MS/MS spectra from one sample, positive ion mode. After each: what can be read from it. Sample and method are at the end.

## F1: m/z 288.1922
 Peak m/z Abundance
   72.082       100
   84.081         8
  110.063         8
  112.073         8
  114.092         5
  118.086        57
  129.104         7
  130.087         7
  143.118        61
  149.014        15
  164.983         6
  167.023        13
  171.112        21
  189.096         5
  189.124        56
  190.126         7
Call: Ion C13H26N3O4+, likely [M+H]+ of C13H25N3O4; structure open. This scan alone may not settle the call. RT 1.2 min.
Assigned peaks: m/z 189.124 C8H17N2O3+ (C5H9NO lost) | m/z 143.118 C7H15N2O+ (C6H11NO3 lost) | m/z 130.087 C6H12NO2+ (C7H14N2O2 lost) | m/z 118.086 C5H12NO2+ (C8H14N2O2 lost) | m/z 114.092 C6H12NO+ (C7H14N2O3 lost) | m/z 84.081 C5H10N+ | m/z 72.082 C4H10N+
Ranked candidates for C13H25N3O4 [M+H]+: Ala-Val-Val, CC(N)C(=O)NC(C(=O)NC(C(=O)O)C(C)C)C(C)C (29%) | Gly-Ile-Val, CCC(C)C(NC(=O)CN)C(=O)NC(C(=O)O)C(C)C (5%) | Val-Ala-Val, CC(NC(=O)C(N)C(C)C)C(=O)NC(C(=O)O)C(C)C (5%) | other (61%)

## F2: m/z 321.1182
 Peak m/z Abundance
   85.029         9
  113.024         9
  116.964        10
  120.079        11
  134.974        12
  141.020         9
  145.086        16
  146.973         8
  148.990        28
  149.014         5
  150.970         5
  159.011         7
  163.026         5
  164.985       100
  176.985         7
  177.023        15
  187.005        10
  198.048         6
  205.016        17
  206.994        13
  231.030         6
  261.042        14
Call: Losses from the precursor: C6H8O6 to 145.086. Small ions: 145.086 C7H13O3+, 85.029 C4H5O2+. No confident formula. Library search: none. RT 1.2 min.

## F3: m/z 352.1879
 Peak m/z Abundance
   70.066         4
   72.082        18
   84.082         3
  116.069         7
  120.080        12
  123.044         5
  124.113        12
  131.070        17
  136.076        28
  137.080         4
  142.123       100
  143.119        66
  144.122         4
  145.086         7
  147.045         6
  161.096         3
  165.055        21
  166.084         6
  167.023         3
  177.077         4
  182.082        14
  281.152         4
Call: Ion C17H26N3O5+, likely [M+H]+ of C17H25N3O5; structure open. Likely class: Polypeptides. This scan alone may not settle the call. RT 1.2 min.
Assigned peaks: m/z 182.082 C9H12NO3+ (C8H14N2O2 lost) | m/z 177.077 C7H13O5+ (C10H13N3 lost) | m/z 165.055 C9H9O3+ (C8H17N3O2 lost) | m/z 147.045 C9H7O2+ | m/z 145.086 C7H13O3+ | m/z 143.119 C7H15N2O+ | m/z 142.123 C8H16NO+ | m/z 136.076 C8H10NO+ | m/z 131.070 C6H11O3+ | m/z 124.113 C8H14N+ | m/z 123.044 C7H7O2+ | m/z 72.082 C4H10N+
Ranked candidates for C17H25N3O5 [M+H]+: Ala-Val-Tyr, CC(N)C(=O)NC(C(=O)NC(Cc1ccc(O)cc1)C(=O)O)C(C)C (42%) | Val-Ala-Tyr, CC(NC(=O)C(N)C(C)C)C(=O)NC(Cc1ccc(O)cc1)C(=O)O (8%) | Gly-Leu-Tyr, CC(C)CC(NC(=O)CN)C(=O)NC(Cc1ccc(O)cc1)C(=O)O (7%) | other (43%)

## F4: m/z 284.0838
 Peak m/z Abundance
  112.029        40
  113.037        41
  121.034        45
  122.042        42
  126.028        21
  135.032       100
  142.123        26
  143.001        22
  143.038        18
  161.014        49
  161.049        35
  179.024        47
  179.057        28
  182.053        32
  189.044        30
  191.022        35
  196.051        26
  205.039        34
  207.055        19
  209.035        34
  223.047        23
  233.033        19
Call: No confident formula. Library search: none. RT 1.3 min.

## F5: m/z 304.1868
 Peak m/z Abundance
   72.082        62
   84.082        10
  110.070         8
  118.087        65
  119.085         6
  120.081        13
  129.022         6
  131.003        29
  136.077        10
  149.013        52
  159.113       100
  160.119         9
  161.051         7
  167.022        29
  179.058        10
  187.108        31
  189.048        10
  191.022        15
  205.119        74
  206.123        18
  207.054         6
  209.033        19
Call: Small ions: 159.113 C7H15N2O2+, 120.081 C8H10N+, 118.087 C5H12NO2+. No confident formula. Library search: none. RT 1.3 min.

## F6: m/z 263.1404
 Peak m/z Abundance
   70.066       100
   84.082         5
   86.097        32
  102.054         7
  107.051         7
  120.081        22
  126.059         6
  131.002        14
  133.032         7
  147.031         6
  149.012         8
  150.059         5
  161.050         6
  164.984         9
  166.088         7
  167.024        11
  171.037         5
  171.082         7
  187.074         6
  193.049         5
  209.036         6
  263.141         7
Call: Ion C14H19N2O3+, likely [M+H]+ of C14H18N2O3; structure open. This scan alone may not settle the call. RT 1.3 min.
Assigned peaks: m/z 263.141 C14H19N2O3+ (precursor) | m/z 171.082 C12H11O+ (C2H8N2O2 lost) | m/z 120.081 C8H10N+ (C6H9NO3 lost) | m/z 86.097 C5H12N+ (C9H7NO3 lost) | m/z 70.066 C4H8N+ (C10H11NO3 lost)
Ranked candidates for C14H18N2O3 [M+H]+: Prolylyphenylalanine, O=C(O)C(Cc1ccccc1)NC(=O)C1CCCN1 (17%) | other (83%)

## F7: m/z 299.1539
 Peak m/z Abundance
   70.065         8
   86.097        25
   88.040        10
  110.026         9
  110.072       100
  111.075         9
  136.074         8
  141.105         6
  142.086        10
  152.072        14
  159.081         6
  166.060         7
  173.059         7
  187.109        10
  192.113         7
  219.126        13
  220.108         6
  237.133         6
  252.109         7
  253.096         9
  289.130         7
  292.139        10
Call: Small ions: 142.086 C7H12NO2+, 110.072 C5H8N3+, 88.040 C3H6NO2+, 86.097 C5H12N+, 70.065 C4H8N+. Formula candidates: C13H23N4O2S+, score 0.09. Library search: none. RT 1.4 min.

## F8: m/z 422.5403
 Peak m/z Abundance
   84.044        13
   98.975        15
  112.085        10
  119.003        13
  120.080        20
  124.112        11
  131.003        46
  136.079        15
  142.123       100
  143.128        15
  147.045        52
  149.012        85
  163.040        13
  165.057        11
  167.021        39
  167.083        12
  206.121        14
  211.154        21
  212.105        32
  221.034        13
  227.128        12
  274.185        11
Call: Small ions: 142.123 C8H16NO+, 84.044 C4H6NO+. No confident formula. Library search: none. RT 1.5 min.

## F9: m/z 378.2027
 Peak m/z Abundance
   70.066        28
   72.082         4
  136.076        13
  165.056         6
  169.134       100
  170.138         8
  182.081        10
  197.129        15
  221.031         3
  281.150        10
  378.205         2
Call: [M+H]+ of C19H27N3O5; a weak lead is Pro-Val-Tyr, CC(C)C(NC(=O)C1CCCN1)C(=O)NC(Cc1ccc(O)cc1)C(=O)O or something close to it. RT 1.6 min.
Assigned peaks: m/z 378.205 C19H28N3O5+ (precursor) | m/z 281.150 C14H21N2O4+ (C5H7NO lost) | m/z 197.129 C10H17N2O2+ (C9H11NO3 lost) | m/z 182.081 C9H12NO3+ (C10H16N2O2 lost) | m/z 169.134 C9H17N2O+ | m/z 165.056 C9H9O3+ | m/z 136.076 C8H10NO+ | m/z 70.066 C4H8N+
Ranked candidates for C19H27N3O5 [M+H]+: Pro-Val-Tyr, CC(C)C(NC(=O)C1CCCN1)C(=O)NC(Cc1ccc(O)cc1)C(=O)O (68%) | other (32%)

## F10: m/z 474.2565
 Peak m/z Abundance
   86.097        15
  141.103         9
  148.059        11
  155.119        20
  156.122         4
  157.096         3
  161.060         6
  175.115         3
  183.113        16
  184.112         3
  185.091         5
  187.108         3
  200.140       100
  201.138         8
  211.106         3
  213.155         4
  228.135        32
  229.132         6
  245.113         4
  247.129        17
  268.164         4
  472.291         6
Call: Small ions: 155.119 C8H15N2O+, 141.103 C7H13N2O+, 86.097 C5H12N+. Formula candidates: C20H36N5O8+, score 0.08. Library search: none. RT 1.6 min.

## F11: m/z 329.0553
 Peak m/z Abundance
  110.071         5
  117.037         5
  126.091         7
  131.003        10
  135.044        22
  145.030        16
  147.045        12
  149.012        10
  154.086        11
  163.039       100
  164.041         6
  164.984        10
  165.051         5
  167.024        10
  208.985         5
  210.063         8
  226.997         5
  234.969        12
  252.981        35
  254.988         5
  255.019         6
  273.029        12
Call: Small ions: 126.091 C7H12NO+, 110.071 C5H8N3+. Formula candidates: C11H13N4O6S+, score 0.15. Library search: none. RT 2.1 min.

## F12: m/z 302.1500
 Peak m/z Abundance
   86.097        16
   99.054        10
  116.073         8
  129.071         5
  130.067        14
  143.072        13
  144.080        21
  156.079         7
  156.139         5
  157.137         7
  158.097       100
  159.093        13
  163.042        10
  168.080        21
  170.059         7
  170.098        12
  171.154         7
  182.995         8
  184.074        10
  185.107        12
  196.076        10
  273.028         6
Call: Small ions: 158.097 C11H12N+, 156.139 C9H18NO+, 86.097 C5H12N+. Formula candidates: C16H20N3O3+, score 0.15. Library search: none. RT 2.1 min.

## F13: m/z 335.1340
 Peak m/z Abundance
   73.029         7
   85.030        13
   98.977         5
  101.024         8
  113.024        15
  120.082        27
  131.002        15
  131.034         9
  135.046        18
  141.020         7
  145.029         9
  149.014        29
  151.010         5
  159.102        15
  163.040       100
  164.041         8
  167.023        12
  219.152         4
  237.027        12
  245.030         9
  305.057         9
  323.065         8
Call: Losses from the precursor: C6H8O6 to 159.102. Small ions: 159.102 C8H15O3+, 120.082 C8H10N+, 113.024 C5H5O3+, 101.024 C4H5O3+, 73.029 C3H5O2+. No confident formula. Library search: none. RT 2.1 min.

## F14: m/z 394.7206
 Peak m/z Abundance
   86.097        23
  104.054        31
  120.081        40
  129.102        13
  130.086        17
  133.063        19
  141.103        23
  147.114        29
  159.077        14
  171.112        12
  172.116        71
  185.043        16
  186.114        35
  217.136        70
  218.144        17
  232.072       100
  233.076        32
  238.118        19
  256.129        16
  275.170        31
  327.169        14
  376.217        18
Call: Small ions: 159.077 C6H11N2O3+, 141.103 C7H13N2O+, 130.086 C6H12NO2+, 120.081 C8H10N+, 86.097 C5H12N+. No confident formula. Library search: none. RT 2.3 min.

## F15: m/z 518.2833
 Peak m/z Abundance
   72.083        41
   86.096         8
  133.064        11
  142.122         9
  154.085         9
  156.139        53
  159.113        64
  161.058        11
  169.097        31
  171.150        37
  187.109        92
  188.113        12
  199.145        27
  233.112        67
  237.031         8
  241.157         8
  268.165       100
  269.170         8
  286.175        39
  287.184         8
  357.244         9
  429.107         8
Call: Ion C22H40N5O9+, likely [M+H]+ of C22H39N5O9; structure open. RT 2.3 min.
Assigned peaks: m/z 199.145 C10H19N2O2+ | m/z 187.109 C8H15N2O3+ | m/z 171.150 C9H19N2O+ | m/z 169.097 C8H13N2O2+ | m/z 161.058 C8H7N3O+• | m/z 159.113 C7H15N2O2+ | m/z 156.139 C9H18NO+ | m/z 86.096 C5H12N+
Ranked candidates for C22H39N5O9 [M+H]+: CC(C)C(N)C(=O)NC(CO)C(=O)NC(C(=O)NC(C(=O)NC(CC(=O)O)C(=O)O)C(C)C)C(C)C (in silico) (11%) | CC(C)C(NC(=O)C(N)CO)C(=O)NC(C(=O)NC(C(=O)NC(CC(=O)O)C(=O)O)C(C)C)C(C)C (in silico) (5%) | other (84%)

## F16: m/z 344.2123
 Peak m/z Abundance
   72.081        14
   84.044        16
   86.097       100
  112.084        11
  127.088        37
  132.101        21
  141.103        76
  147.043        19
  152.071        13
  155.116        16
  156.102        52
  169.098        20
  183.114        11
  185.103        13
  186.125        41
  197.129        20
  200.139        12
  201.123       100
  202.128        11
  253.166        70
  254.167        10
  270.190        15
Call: Small ions: 169.098 C8H13N2O2+, 152.071 C8H10NO2+, 141.103 C7H13N2O+, 127.088 C6H11N2O+, 86.097 C5H12N+, 72.081 C4H10N+. No confident formula. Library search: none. RT 2.4 min.

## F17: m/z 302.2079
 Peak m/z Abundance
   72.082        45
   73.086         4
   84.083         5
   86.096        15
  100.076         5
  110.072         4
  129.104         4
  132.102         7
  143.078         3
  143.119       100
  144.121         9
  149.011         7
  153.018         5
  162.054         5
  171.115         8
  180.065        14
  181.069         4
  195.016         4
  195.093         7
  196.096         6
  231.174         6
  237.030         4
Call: Ion C14H28N3O4+, likely [M+H]+ of C14H27N3O4; structure open. This scan alone may not settle the call. RT 2.4 min.
Assigned peaks: m/z 153.018 C7H5O4+ (C7H23N3 lost) | m/z 143.119 C7H15N2O+ (C7H13NO3 lost) | m/z 132.102 C6H14NO2+ (C8H14N2O2 lost) | m/z 100.076 C5H10NO+ | m/z 86.096 C5H12N+
Ranked candidates for C14H27N3O4 [M+H]+: Leu-Ala-Val, CC(C)CC(N)C(=O)NC(C)C(=O)NC(C(=O)O)C(C)C (16%) | CC(C)CC(N)C(=O)NCC(=O)NC(CC(C)C)C(=O)O (4%) | Ile-Ala-Val, CCC(C)C(N)C(=O)NC(C)C(=O)NC(C(=O)O)C(C)C (4%) | Ala-Ile-Val, CCC(C)C(NC(=O)C(C)N)C(=O)NC(C(=O)O)C(C)C (4%) | other (72%)

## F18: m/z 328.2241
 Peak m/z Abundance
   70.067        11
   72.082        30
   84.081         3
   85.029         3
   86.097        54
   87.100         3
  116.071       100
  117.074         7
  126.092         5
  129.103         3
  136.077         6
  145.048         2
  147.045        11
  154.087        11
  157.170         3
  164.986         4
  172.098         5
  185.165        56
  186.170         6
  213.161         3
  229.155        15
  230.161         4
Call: [M+H]+ of C16H29N3O4; a weak lead is Leu-Val-Pro, CC(C)CC(N)C(=O)NC(C(=O)N1CCCC1C(=O)O)C(C)C or something close to it. Likely class: Carboxylic acids and derivatives. RT 2.4 min.
Assigned peaks: m/z 229.155 C11H21N2O3+ (C5H9NO lost) | m/z 185.165 C10H21N2O+ (C6H9NO3 lost) | m/z 172.098 C8H14NO3+ (C8H16N2O lost) | m/z 154.087 C8H12NO2+ (C8H18N2O2 lost) | m/z 147.045 C9H7O2+ (C7H23N3O2 lost) | m/z 136.077 C8H10NO+ (C8H20N2O3 lost) | m/z 126.092 C7H12NO+ | m/z 116.071 C5H10NO2+ | m/z 86.097 C5H12N+
Ranked candidates for C16H29N3O4 [M+H]+: Ile-Val-Pro, CCC(C)C(N)C(=O)NC(C(=O)N1CCCC1C(=O)O)C(C)C (10%) | Val-Ile-Pro, CCC(C)C(NC(=O)C(N)C(C)C)C(=O)N1CCCC1C(=O)O (8%) | Leu-Val-Pro, CC(C)CC(N)C(=O)NC(C(=O)N1CCCC1C(=O)O)C(C)C (6%) | Val-Leu-Pro, CC(C)CC(NC(=O)C(N)C(C)C)C(=O)N1CCCC1C(=O)O (4%) | other (72%)

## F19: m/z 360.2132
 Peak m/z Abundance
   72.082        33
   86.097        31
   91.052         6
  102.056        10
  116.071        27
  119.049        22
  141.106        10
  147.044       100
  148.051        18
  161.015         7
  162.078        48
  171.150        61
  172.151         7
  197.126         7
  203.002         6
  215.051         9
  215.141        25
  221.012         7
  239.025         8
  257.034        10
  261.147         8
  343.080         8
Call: Ion formula probably C16H30N3O6+. RT 2.5 min.
Assigned peaks: m/z 171.150 C9H19N2O+ (C7H11NO5 lost) | m/z 148.051 C7H6N3O+ | m/z 147.044 C9H7O2+ | m/z 119.049 C8H7O+ | m/z 116.071 C5H10NO2+ | m/z 102.056 C4H8NO2+ | m/z 86.097 C5H12N+ | m/z 72.082 C4H10N+
Ranked candidates for C16H29N3O6 [M+H]+: CC(=O)NC(CO)C(=O)NC(CC(C)C)C(=O)NC(C(=O)O)C(C)C (19%) | Glu-Ile-Val, CCC(C)C(NC(=O)C(N)CCC(=O)O)C(=O)NC(C(=O)O)C(C)C (7%) | other (74%)

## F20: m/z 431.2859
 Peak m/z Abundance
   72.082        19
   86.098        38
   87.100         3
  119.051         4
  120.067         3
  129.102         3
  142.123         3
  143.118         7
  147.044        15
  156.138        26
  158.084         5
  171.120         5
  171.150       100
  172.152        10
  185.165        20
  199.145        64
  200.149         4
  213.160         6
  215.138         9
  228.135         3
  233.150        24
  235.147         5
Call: Ion C20H39N4O6+, likely [M+H]+ of C20H38N4O6; structure open. RT 2.5 min.
Assigned peaks: m/z 233.150 C10H21N2O4+ (C10H18N2O2 lost) | m/z 213.160 C11H21N2O2+ | m/z 199.145 C10H19N2O2+ | m/z 185.165 C10H21N2O+ | m/z 171.150 C9H19N2O+ | m/z 156.138 C9H18NO+ | m/z 147.044 C9H7O2+ | m/z 143.118 C7H15N2O+ | m/z 86.098 C5H12N+
Ranked candidates for C20H38N4O6 [M+H]+: CC(C)CC(NC(=O)C(NC(=O)C(N)C(C)C)C(C)C)C(=O)NC(C(=O)O)C(C)O (in silico) (8%) | CCC(C)C(NC(=O)C(NC(=O)C(N)C(C)C)C(C)C)C(=O)NC(C(=O)O)C(C)O (in silico) (5%) | other (87%)

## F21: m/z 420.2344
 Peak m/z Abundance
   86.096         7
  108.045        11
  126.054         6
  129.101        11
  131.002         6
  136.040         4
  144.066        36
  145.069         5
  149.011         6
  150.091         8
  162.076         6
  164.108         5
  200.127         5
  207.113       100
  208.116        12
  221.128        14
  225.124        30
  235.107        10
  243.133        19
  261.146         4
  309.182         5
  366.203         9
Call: Small ions: 164.108 C10H14NO+, 144.066 C6H10NO3+, 108.045 C6H6NO+, 86.096 C5H12N+. No confident formula. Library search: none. RT 2.5 min.

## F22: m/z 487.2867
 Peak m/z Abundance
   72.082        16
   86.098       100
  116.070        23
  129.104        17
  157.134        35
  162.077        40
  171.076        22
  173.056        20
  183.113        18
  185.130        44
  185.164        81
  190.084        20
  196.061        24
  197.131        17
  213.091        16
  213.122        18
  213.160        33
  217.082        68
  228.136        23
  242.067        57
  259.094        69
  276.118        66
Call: Ion C21H39N6O7+, likely [M+H]+ of C21H38N6O7; structure open. This scan alone may not settle the call. RT 2.5 min.
Assigned peaks: m/z 276.118 C8H16N6O5+• | m/z 242.067 C10H12NO6+ | m/z 228.136 C10H18N3O3+ | m/z 217.082 C8H13N2O5+ | m/z 213.160 C11H21N2O2+ | m/z 213.122 C8H15N5O2+• | m/z 213.091 C14H13O2+ | m/z 196.061 C9H10NO4+ | m/z 185.130 C9H17N2O2+ | m/z 183.113 C9H15N2O2+ | m/z 173.056 C6H9N2O4+ | m/z 171.076 C7H11N2O3+ | m/z 162.077 C6H12NO4+ | m/z 157.134 C8H17N2O+ | m/z 86.098 C5H12N+

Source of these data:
Sample origin: Malus domestica
MS platform: maXis
Sample metadata: strain: Ribston Pippin; material: apple cider
Keywords: apple cider
Repository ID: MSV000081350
